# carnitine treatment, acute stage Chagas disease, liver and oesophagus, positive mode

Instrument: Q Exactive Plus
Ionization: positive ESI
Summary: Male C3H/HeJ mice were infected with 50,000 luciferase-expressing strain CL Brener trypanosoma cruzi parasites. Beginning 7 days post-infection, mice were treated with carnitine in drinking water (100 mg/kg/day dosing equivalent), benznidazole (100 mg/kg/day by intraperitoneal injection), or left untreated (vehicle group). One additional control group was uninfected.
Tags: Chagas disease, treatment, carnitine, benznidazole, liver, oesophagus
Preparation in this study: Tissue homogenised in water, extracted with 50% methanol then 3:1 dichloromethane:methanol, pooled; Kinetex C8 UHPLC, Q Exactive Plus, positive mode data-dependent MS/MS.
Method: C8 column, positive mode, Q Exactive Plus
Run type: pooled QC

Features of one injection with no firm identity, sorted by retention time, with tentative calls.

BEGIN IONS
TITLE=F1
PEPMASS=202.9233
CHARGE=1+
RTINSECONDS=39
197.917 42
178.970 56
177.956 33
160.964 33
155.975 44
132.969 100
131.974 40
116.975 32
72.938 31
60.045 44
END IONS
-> Reads as inorganic or metal-containing ion.

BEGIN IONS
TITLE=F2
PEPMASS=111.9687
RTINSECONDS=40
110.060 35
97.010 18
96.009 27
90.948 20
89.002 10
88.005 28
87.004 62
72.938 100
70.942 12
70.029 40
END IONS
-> Not annotated.

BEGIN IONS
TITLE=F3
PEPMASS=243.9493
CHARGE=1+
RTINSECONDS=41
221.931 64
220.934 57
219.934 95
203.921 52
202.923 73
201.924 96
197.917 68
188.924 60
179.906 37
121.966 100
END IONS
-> Reads as inorganic or metal-containing ion.
